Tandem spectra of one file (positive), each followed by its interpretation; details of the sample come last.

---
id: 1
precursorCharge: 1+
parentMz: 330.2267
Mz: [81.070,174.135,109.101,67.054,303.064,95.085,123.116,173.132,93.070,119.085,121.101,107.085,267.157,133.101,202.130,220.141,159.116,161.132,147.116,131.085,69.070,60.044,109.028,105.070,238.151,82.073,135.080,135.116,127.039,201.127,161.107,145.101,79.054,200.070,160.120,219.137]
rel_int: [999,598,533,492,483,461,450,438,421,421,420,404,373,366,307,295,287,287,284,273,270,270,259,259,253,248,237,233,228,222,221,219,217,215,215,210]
Likely formula C17H31NO5 ([M+H]+, ion C17H32NO5+). A better scan would help confirm this. Retention 4.5 min.
Peaks: 267.157: C15H23O4+ (loss of C2H9NO) | 219.137: C14H19O2+ (loss of C3H13NO3) | 201.127: C14H17O+ (loss of C3H15NO4) | 173.132: C13H17+ (loss of C4H15NO5) | 161.132: C12H17+ (loss of C5H15NO5) | 159.116: C12H15+ (loss of C5H17NO5) | 145.101: C11H13+ (loss of C6H19NO5) | 135.116: C10H15+ (loss of C7H17NO5) | 135.080: C9H11O+ (loss of C8H21NO4) | 131.085: C10H11+ (loss of C7H21NO5) | 127.039: C6H7O3+ | 123.116: C9H15+ | 119.085: C9H11+ | 109.101: C8H13+ | 109.028: C6H5O2+ | 107.085: C8H11+ | 105.070: C8H9+ | 95.085: C7H11+ | 93.070: C7H9+ | 81.070: C6H9+ | 79.054: C6H7+ | 69.070: C5H9+ | 67.054: C5H7+ | 60.044: C2H6NO+

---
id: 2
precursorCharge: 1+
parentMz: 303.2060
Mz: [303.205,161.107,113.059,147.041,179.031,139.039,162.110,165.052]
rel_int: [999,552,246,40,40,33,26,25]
Best ion formula, uncertain: C18H27N2O2+. Another ion of the same compound would help confirm this. Retention 4.6 min.
Peaks: 303.205: C18H27N2O2+ (precursor) | 161.107: C10H13N2+ (loss of C8H14O2) | 113.059: C6H9O2+ (loss of C12H18N2)

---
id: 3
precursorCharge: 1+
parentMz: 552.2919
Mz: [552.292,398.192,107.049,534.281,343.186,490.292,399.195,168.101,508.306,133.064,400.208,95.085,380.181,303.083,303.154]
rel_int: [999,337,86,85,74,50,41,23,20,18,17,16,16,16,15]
Best ion formula, uncertain: C30H43NNaO7+. Retention 4.6 min.
Peaks: 552.292: C30H43NNaO7+ (precursor) | 534.281: C30H41NNaO6+ (loss of H2O) | 490.292: C29H41NNaO4+ (loss of CH2O3) | 400.208: C21H31NNaO5+ (loss of C9H12O2) | 398.192: C21H29NNaO5+ (loss of C9H14O2) | 380.181: C21H27NNaO4+ (loss of C9H16O3) | 343.186: C19H28NaO4+ | 303.083: C14H16NaO6+ | 168.101: C9H14NO2+ | 133.064: C9H9O+ | 107.049: C7H7O+ | 95.085: C7H11+

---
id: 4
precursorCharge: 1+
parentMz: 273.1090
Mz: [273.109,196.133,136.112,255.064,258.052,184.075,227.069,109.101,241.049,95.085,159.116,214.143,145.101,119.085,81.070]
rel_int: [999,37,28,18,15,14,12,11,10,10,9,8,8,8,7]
Small ions: 159.116 C12H15+, 145.101 C11H13+, 136.112 C9H14N+, 119.085 C9H11+, 109.101 C8H13+, 95.085 C7H11+, 81.070 C6H9+. Retention 4.7 min.

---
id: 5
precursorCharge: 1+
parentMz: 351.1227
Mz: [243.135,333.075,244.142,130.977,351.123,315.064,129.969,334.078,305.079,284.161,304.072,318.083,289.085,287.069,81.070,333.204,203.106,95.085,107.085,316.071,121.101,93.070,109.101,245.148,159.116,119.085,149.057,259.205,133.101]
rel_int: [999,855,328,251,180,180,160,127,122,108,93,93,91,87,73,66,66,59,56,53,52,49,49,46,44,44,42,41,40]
Small ions: 107.085 C8H11+, 95.085 C7H11+, 81.070 C6H9+. Retention 4.7 min.

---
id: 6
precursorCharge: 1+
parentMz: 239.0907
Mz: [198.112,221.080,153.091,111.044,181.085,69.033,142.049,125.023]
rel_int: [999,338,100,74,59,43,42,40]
Likely formula C12H14O5 ([M+H]+, ion C12H15O5+). Some main peaks are unassigned, so the spectrum may be mixed. Retention 4.7 min.

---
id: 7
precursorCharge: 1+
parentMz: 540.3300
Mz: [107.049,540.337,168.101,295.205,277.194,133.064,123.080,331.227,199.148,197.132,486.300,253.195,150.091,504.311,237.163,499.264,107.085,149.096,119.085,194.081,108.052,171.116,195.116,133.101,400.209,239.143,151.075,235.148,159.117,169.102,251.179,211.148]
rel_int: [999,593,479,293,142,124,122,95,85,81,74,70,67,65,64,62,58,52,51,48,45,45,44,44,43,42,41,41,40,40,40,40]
Ranked ion formulas (unconfirmed): C32H46NO6+ 0.85. Assuming C32H46NO6+: main product ions: 504.311 C32H42NO4+, 486.300 C32H40NO3+, 331.227 C21H31O3+, 295.205 C21H27O+, 277.194 C21H25+, 253.195 C19H25+, 251.179 C19H23+, 239.143 C17H19O+, 237.163 C18H21+, 235.148 C18H19+, 211.148 C16H19+, 199.148 C15H19+, 197.132 C15H17+, 195.116 C15H15+, 194.081 C10H12NO3+, 171.116 C13H15+, 168.101 C9H14NO2+, 159.117 C12H15+, 151.075 C9H11O2+, 150.091 C9H12NO+, 149.096 C10H13O+, 133.064 C9H9O+, 123.080 C8H11O+, 119.085 C9H11+, 107.085 C8H11+, 107.049 C7H7O+. Retention 4.8 min.

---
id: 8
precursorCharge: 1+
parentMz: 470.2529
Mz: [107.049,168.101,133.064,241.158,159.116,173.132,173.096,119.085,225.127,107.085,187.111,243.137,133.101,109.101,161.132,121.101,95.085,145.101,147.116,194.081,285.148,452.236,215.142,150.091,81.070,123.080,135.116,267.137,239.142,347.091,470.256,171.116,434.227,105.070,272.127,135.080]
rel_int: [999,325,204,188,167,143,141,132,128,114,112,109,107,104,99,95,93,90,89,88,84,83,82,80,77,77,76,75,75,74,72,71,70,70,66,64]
Ranked ion formulas (unconfirmed): C27H36NO6+ 0.67. Assuming C27H36NO6+: fragment formulas: 285.148 C18H21O3+, 272.127 C16H18NO3+, 267.137 C18H19O2+, 243.137 C16H19O2+, 241.158 C17H21O+, 239.142 C17H19O+, 225.127 C16H17O+, 215.142 C15H19O+, 194.081 C10H12NO3+, 187.111 C13H15O+, 173.132 C13H17+, 173.096 C12H13O+, 171.116 C13H15+, 168.101 C9H14NO2+, 161.132 C12H17+, 159.116 C12H15+, 150.091 C9H12NO+, 145.101 C11H13+, 135.116 C10H15+, 135.080 C9H11O+, 133.064 C9H9O+, 123.080 C8H11O+, 119.085 C9H11+, 109.101 C8H13+, 107.085 C8H11+, 107.049 C7H7O+, 105.070 C8H9+, 95.085 C7H11+, 81.070 C6H9+. Retention 4.9 min.

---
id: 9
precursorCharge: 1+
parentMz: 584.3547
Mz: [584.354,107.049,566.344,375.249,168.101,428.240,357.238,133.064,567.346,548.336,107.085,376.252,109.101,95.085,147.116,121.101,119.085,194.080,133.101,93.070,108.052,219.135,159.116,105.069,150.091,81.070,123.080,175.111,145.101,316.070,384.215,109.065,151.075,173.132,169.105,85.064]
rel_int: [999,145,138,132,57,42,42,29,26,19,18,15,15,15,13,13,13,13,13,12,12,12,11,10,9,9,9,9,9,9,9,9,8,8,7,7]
Losses from the precursor: H2O to 566.344. Small ions: 173.132 C13H17+, 159.116 C12H15+, 150.091 C9H12NO+, 145.101 C11H13+, 123.080 C8H11O+, 119.085 C9H11+, 109.101 C8H13+, 109.065 C7H9O+, 107.085 C8H11+, 107.049 C7H7O+, 105.069 C8H9+, 95.085 C7H11+, 93.070 C7H9+, 81.070 C6H9+. Retention 4.9 min.

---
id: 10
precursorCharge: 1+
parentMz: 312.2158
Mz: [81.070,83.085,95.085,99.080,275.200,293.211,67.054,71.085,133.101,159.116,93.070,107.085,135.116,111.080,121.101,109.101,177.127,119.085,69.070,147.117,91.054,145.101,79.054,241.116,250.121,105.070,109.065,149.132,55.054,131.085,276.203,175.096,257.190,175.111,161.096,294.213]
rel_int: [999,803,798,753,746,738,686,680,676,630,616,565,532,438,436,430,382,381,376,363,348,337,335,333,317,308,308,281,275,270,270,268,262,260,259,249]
Likely formula C17H26O4 ([M+NH4]+, ion C17H30NO4+). Retention 4.9 min.
Peaks: 177.127: C12H17O+ (loss of C5H13NO3) | 175.096: C8H15O4+ (loss of C9H15N) | 161.096: C11H13O+ (loss of C6H17NO3) | 159.116: C12H15+ (loss of C5H15NO4) | 149.132: C11H17+ (loss of C6H13NO4) | 145.101: C11H13+ (loss of C6H17NO4) | 135.116: C10H15+ (loss of C7H15NO4) | 131.085: C10H11+ (loss of C7H19NO4) | 119.085: C9H11+ (loss of C8H19NO4) | 111.080: C7H11O+ | 109.101: C8H13+ | 109.065: C7H9O+ | 107.085: C8H11+ | 105.070: C8H9+ | 99.080: C6H11O+ | 95.085: C7H11+ | 93.070: C7H9+ | 91.054: C7H7+ | 83.085: C6H11+ | 81.070: C6H9+ | 79.054: C6H7+ | 71.085: C5H11+ | 69.070: C5H9+ | 67.054: C5H7+ | 55.054: C4H7+

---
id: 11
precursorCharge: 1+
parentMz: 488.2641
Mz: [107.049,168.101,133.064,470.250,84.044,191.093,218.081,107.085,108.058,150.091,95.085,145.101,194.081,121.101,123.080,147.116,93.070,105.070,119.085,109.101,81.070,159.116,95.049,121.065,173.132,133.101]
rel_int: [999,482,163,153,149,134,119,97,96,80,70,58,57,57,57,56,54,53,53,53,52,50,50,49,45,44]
Ranked ion formulas (unconfirmed): C27H38NO7+ 0.62. Assuming C27H38NO7+: peaks explained: 218.081 C12H12NO3+, 194.081 C10H12NO3+, 173.132 C13H17+, 168.101 C9H14NO2+, 159.116 C12H15+, 150.091 C9H12NO+, 145.101 C11H13+, 133.064 C9H9O+, 123.080 C8H11O+, 121.065 C8H9O+, 119.085 C9H11+, 109.101 C8H13+, 107.085 C8H11+, 107.049 C7H7O+, 105.070 C8H9+, 95.085 C7H11+, 95.049 C6H7O+, 93.070 C7H9+, 84.044 C4H6NO+, 81.070 C6H9+. Retention 4.9 min.

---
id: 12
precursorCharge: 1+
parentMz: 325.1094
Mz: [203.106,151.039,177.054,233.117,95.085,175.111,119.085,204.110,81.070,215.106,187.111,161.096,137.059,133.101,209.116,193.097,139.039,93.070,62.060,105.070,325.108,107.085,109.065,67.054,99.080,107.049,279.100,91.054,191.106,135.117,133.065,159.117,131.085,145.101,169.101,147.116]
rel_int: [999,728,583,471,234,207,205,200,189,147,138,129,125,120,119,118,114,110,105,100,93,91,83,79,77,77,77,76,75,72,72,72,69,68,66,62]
Best ion formula, uncertain: C16H21O5S+. Retention 4.9 min.
Peaks: 325.108: C16H21O5S+ (precursor) | 233.117: C14H17O3+ (loss of C2H4O2S) | 215.106: C14H15O2+ (loss of C2H6O3S) | 209.116: C12H17O3+ (loss of C4H4O2S) | 203.106: C13H15O2+ (loss of C3H6O3S) | 191.106: C12H15O2+ (loss of C4H6O3S) | 187.111: C13H15O+ (loss of C3H6O4S) | 177.054: C10H9O3+ (loss of C6H12O2S) | 175.111: C12H15O+ (loss of C4H6O4S) | 169.101: C13H13+ (loss of C3H8O5S) | 161.096: C11H13O+ (loss of C5H8O4S) | 159.117: C12H15+ (loss of C4H6O5S) | 151.039: C8H7O3+ (loss of C8H14O2S) | 145.101: C11H13+ (loss of C5H8O5S) | 139.039: C7H7O3+ (loss of C9H14O2S) | 137.059: C8H9O2+ (loss of C8H12O3S) | 135.117: C10H15+ (loss of C6H6O5S) | 133.065: C9H9O+ (loss of C7H12O4S) | 131.085: C10H11+ (loss of C6H10O5S) | 119.085: C9H11+ | 109.065: C7H9O+ | 107.085: C8H11+ | 107.049: C7H7O+ | 105.070: C8H9+ | 99.080: C6H11O+ | 95.085: C7H11+ | 93.070: C7H9+ | 91.054: C7H7+ | 81.070: C6H9+ | 67.054: C5H7+

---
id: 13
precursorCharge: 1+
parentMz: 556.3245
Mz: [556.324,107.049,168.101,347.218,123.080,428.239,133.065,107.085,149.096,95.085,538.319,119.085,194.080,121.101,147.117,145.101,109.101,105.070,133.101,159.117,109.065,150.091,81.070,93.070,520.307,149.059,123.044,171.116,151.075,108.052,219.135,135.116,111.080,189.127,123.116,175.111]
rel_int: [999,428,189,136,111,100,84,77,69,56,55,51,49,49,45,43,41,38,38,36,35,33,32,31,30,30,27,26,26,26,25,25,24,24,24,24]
Best ion formula, uncertain: C32H46NO7+. Retention 4.9 min.
Peaks: 556.324: C32H46NO7+ (precursor) | 194.080: C10H12NO3+ | 189.127: C13H17O+ | 175.111: C12H15O+ | 171.116: C13H15+ | 168.101: C9H14NO2+ | 159.117: C12H15+ | 151.075: C9H11O2+ | 150.091: C9H12NO+ | 149.096: C10H13O+ | 149.059: C9H9O2+ | 145.101: C11H13+ | 135.116: C10H15+ | 133.065: C9H9O+ | 123.116: C9H15+ | 123.080: C8H11O+ | 123.044: C7H7O2+ | 119.085: C9H11+ | 111.080: C7H11O+ | 109.101: C8H13+ | 109.065: C7H9O+ | 107.085: C8H11+ | 107.049: C7H7O+ | 105.070: C8H9+ | 95.085: C7H11+ | 93.070: C7H9+ | 81.070: C6H9+

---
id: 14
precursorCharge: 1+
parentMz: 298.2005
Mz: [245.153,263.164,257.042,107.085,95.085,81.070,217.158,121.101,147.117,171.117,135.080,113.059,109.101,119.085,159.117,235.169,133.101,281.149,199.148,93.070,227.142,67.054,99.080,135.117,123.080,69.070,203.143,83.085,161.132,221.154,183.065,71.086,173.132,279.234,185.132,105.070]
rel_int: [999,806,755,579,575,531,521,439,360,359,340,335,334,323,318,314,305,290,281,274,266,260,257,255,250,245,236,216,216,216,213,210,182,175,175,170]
Best ion formula, uncertain: C16H28NO4+. Retention 4.9 min.
Peaks: 263.164: C16H23O3+ (loss of H2O + NH3) | 245.153: C16H21O2+ (loss of 2 H2O + NH3) | 235.169: C15H23O2+ (loss of CH5NO2) | 227.142: C16H19O+ (loss of H9NO3) | 217.158: C15H21O+ (loss of CH7NO3) | 203.143: C14H19O+ (loss of C2H9NO3) | 199.148: C15H19+ (loss of CH9NO4) | 185.132: C14H17+ (loss of C2H11NO4) | 183.065: C9H11O4+ (loss of C7H17N) | 173.132: C13H17+ (loss of C3H11NO4) | 171.117: C13H15+ (loss of C3H13NO4) | 161.132: C12H17+ (loss of C4H11NO4) | 159.117: C12H15+ (loss of C4H13NO4) | 135.117: C10H15+ (loss of C6H13NO4) | 135.080: C9H11O+ (loss of C7H17NO3) | 123.080: C8H11O+ (loss of C8H17NO3) | 119.085: C9H11+ (loss of C7H17NO4) | 113.059: C6H9O2+ (loss of C10H19NO2) | 109.101: C8H13+ (loss of C8H15NO4) | 107.085: C8H11+ (loss of C8H17NO4) | 105.070: C8H9+ (loss of C8H19NO4) | 99.080: C6H11O+ (loss of C10H17NO3) | 95.085: C7H11+ | 93.070: C7H9+ | 83.085: C6H11+ | 81.070: C6H9+ | 71.086: C5H11+ | 69.070: C5H9+ | 67.054: C5H7+

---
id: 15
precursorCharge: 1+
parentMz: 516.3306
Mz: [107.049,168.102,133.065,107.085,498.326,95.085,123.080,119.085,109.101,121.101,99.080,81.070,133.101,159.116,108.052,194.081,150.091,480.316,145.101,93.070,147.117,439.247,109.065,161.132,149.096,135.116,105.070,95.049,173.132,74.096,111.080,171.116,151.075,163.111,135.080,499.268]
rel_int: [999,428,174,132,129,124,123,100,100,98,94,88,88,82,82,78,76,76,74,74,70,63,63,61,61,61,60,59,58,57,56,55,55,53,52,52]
Likely formula C30H45NO6 ([M+H]+, ion C30H46NO6+). Retention 5.0 min.
Peaks: 439.247: C27H35O5+ (loss of C3H11NO) | 194.081: C10H12NO3+ | 173.132: C13H17+ | 171.116: C13H15+ | 168.102: C9H14NO2+ | 163.111: C11H15O+ | 161.132: C12H17+ | 159.116: C12H15+ | 151.075: C9H11O2+ | 150.091: C9H12NO+ | 149.096: C10H13O+ | 145.101: C11H13+ | 135.116: C10H15+ | 135.080: C9H11O+ | 133.065: C9H9O+ | 123.080: C8H11O+ | 119.085: C9H11+ | 111.080: C7H11O+ | 109.101: C8H13+ | 109.065: C7H9O+ | 107.085: C8H11+ | 107.049: C7H7O+ | 105.070: C8H9+ | 99.080: C6H11O+ | 95.085: C7H11+ | 95.049: C6H7O+ | 93.070: C7H9+ | 81.070: C6H9+ | 74.096: C4H12N+

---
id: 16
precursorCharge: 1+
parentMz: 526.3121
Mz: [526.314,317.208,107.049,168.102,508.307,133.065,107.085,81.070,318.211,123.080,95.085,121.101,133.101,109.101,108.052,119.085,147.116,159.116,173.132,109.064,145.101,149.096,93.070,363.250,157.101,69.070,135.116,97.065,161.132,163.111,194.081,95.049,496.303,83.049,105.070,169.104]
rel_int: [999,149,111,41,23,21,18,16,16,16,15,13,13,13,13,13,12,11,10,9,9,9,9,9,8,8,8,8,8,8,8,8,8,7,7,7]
Small ions: 173.132 C13H17+, 163.111 C11H15O+, 161.132 C12H17+, 159.116 C12H15+, 157.101 C12H13+, 149.096 C10H13O+, 145.101 C11H13+, 135.116 C10H15+, 123.080 C8H11O+, 119.085 C9H11+, 109.101 C8H13+, 109.064 C7H9O+, 107.085 C8H11+, 107.049 C7H7O+, 97.065 C6H9O+, 95.085 C7H11+, 95.049 C6H7O+, 93.070 C7H9+, 83.049 C5H7O+, 81.070 C6H9+, 69.070 C5H9+. Retention 5.0 min.

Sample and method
Sample origin: Alternaria
MS platform: Q Exactive
Run details: method: C18 reverse phase, positive ESI, Q Exactive; time: 3 weeks; extract: ethyl acetate; material: fungal culture extract
Dataset: Chemical and Genetic Fungal Diversity
Accession: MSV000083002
